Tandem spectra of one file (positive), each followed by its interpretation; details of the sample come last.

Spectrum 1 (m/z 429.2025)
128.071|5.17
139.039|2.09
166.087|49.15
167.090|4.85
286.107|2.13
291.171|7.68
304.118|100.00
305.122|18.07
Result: Fragments with one fitting formula: 128.071 C6H10NO2+. Tentative formulas, best first: C23H29N2O6+ (75% of fragment height). Eluted at 3.4 min.

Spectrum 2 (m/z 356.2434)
60.081|29.10 <C3H10N+>
62.061|4.83 <C2H8NO+>
67.055|22.09 <C5H7+>
69.070|4.62 <C5H9+>
79.054|8.32 <C6H7+>
81.070|90.87 <C6H9+>
83.086|3.81
85.029|29.76 <C4H5O2+>
90.977|9.94
91.889|3.89
93.070|6.95 <C7H9+>
95.086|92.14 <C7H11+>
97.065|3.14
105.070|2.99
107.086|6.40 <C8H11+>
135.117|14.10 <C10H15+>
137.133|100.00 <C10H17+>
144.102|7.00 <C7H14NO2+>
145.050|7.03 <C6H9O4+>
153.128|29.79 <C10H17O+>
154.131|4.28
155.143|42.80 <C10H19O+>
161.133|3.46
215.164|3.79
220.936|4.69
299.185|10.45 <C16H27O5+ loss of C3H7N>
338.269|6.01
356.244|28.93 <C19H34NO5+ precursor>
Result: Tentative composition C19H34NO5+. (p = 0.76). Eluted at 3.7 min.

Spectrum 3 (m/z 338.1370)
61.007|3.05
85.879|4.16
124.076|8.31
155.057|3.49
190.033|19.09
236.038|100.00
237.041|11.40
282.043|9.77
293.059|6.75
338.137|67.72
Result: Likely formula C18H21NO4 ([M+Na]+, ion C18H21NNaO4+). Much of the strong signal is not assigned to this ion. Eluted at 3.1 min.

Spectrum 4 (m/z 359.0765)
62.061|9.33
67.055|0.96
69.070|0.96
81.070|1.22
85.029|6.52 <C4H5O2+>
91.888|1.07
91.890|2.77
91.956|0.75
113.001|0.86
133.102|0.73
134.105|0.96
137.133|0.82
151.039|0.83
166.828|0.77
170.901|0.89
182.879|0.91
233.066|0.93
324.290|6.40
329.029|2.23 <C16H9O8+ loss of C2H6>
342.300|2.69
343.045|2.48 <C17H11O8+ loss of CH4>
344.053|35.16 <C17H12O8+•>
345.056|6.27
359.077|100.00 <C18H15O8+ precursor>
Result: Tentative composition C18H15O8+. (p = 0.65). Eluted at 4.5 min.

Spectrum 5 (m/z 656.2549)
70.066|13.40
71.050|23.32 <C4H7O+>
72.081|4.55
84.989|3.29
85.029|28.71 <C4H5O2+>
86.097|9.12
120.081|5.61
129.055|9.89 <C6H9O3+>
153.019|8.48 <C7H5O4+>
171.029|5.76 <C7H7O5+>
175.040|6.82 <C10H7O3+>
177.055|11.49 <C10H9O3+>
179.035|4.59 <C9H7O4+>
195.030|5.04 <C9H7O5+>
207.066|14.29 <C11H11O4+>
215.139|6.01
229.156|5.00
234.254|3.27
303.087|100.00 <C16H15O6+>
304.090|13.79
329.003|3.71
345.096|4.09 <C18H17O7+>
360.754|4.18
425.474|3.56
430.382|3.99
520.544|4.06
549.661|4.23
614.054|4.16
Result: Likely formula C30H38O15 ([M+NH4]+, ion C30H42NO15+). (p = 0.77). Eluted at 3.0 min.

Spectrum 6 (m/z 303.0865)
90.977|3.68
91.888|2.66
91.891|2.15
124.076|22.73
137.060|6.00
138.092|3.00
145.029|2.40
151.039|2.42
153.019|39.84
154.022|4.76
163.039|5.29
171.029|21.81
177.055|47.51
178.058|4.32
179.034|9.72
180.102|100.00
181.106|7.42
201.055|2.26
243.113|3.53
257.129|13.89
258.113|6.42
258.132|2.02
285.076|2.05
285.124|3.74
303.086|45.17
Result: Fragments with one fitting formula: 124.076 C7H10NO+. Tentative formulas, best first: C8H21N2O6P2+ (75% of fragment height). Eluted at 3.0 min.

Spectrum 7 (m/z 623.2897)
71.972|3.79
91.889|12.55
119.840|4.33
148.076|100.00 <C9H10NO+>
164.053|18.27 <C9H10NS+>
165.061|14.77 <C9H11NS+•>
166.033|6.77 <C8H8NOS+>
166.069|6.79 <C9H12NS+>
166.086|49.46 <C9H12NO2+>
168.048|4.01 <C8H10NOS+>
180.048|11.30 <C9H10NOS+>
208.043|9.43 <C10H10NO2S+>
208.098|7.52 <C11H14NO3+>
273.160|37.92 <C16H21N2O2+>
274.163|6.77
289.137|25.27 <C16H21N2OS+>
290.141|7.01
291.170|26.12 <C16H23N2O3+>
292.174|8.34
301.101|24.57
302.104|4.98
333.127|9.36
333.182|5.02 <C18H25N2O4+>
344.092|4.78
374.129|20.83 <C19H22N2O4S+•>
499.209|4.90
Result: Tentative composition C33H43N4O6S+. (p = 0.66). Eluted at 4.0 min.

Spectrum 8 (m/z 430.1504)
70.065|7.84 <C4H8N+>
86.097|21.88 <C5H12N+>
137.060|10.53 <C8H9O2+>
141.103|25.07
150.092|4.18 <C9H12NO+>
151.076|3.90
159.092|9.28
165.018|4.50 <C8H5O4+>
177.055|100.00 <C10H9O3+>
178.058|10.58
187.087|6.80
201.055|4.28 <C12H9O3+>
218.082|12.61 <C12H12NO3+>
219.065|14.04 <C12H11O4+>
232.071|5.61
234.076|8.07 <C12H12NO4+>
236.092|30.69 <C12H14NO4+>
237.076|27.54 <C12H13O5+>
238.079|6.30
272.176|5.18
280.081|21.69 <C13H14NO6+>
300.171|7.65
301.155|6.07
318.182|4.52
369.135|8.11 <C21H21O6+ loss of CH3NO2>
386.161|7.24 <C21H24NO6+ loss of CO2>
387.165|3.68
430.150|54.25 <C22H24NO8+ precursor>
Result: Tentative composition C22H24NO8+. (p = 0.78). Eluted at 3.1 min.

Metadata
Organism: Homo sapiens
Mass spectrometer: Q Exactive
Preparation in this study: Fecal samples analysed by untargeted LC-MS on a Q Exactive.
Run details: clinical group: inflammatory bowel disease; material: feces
Dataset: IBD Stool Samples Metabolomics
